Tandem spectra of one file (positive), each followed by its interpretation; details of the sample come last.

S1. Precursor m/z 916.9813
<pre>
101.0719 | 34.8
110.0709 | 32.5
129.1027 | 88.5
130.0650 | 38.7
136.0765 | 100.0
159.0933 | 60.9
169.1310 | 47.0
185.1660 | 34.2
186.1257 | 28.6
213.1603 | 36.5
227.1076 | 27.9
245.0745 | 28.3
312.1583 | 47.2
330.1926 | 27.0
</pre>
Small ions: 130.0650 C9H8N+, 101.0719 C4H9N2O+. Possible markers: 130.0650 (indole methylene). No confident formula. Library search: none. RT = 5.4 min

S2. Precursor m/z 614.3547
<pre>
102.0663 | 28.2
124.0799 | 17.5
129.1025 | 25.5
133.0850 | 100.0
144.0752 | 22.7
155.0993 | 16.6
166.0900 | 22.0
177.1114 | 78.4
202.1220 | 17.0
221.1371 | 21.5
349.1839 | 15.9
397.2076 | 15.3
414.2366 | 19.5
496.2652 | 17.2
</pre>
No confident formula. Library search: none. RT = 5.6 min

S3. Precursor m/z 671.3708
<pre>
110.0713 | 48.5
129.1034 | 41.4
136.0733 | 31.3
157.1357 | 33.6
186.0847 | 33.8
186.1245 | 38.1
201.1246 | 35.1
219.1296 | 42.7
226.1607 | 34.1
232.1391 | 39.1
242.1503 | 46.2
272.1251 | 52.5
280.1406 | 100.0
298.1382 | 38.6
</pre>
No confident formula. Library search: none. RT = 5.6 min

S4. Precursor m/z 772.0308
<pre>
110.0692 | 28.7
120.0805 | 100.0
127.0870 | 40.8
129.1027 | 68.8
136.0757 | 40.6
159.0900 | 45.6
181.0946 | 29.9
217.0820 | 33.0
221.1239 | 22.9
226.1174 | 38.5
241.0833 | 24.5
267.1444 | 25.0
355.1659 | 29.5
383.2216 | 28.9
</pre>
No confident formula. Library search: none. RT = 6.0 min

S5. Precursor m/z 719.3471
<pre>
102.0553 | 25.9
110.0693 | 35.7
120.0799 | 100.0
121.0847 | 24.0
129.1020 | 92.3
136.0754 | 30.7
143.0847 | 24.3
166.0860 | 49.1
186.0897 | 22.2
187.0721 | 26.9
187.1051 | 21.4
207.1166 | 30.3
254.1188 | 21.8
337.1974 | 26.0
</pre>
Small ions: 102.0553 C4H8NO2+. No confident formula. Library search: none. RT = 6.0 min

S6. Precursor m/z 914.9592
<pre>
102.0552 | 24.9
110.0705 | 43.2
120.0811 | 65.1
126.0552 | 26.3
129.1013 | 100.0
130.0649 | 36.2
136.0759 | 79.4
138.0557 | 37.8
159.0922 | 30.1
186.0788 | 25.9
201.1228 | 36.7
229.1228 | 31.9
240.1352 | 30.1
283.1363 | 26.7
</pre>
Small ions: 102.0552 C4H8NO2+. No confident formula. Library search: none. RT = 6.1 min

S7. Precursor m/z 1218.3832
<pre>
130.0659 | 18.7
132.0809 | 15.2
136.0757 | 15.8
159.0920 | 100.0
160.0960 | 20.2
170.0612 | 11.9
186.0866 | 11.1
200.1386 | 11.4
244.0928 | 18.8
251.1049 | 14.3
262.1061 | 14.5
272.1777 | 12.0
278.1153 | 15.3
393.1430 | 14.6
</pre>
Small ions: 132.0809 C9H10N+. No confident formula. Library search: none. RT = 6.3 min

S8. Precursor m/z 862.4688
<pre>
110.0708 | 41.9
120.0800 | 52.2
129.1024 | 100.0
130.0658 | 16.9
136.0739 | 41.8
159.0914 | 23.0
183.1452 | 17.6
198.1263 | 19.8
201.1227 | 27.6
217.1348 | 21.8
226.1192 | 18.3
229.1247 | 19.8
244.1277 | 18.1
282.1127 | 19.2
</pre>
No confident formula. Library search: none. RT = 6.4 min

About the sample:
Source: Homo sapiens
MS platform: maXis
Study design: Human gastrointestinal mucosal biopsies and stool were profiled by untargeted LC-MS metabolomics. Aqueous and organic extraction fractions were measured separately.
Method: aqueous extract, maXis
Material: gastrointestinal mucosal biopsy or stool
Dataset: Human dataset
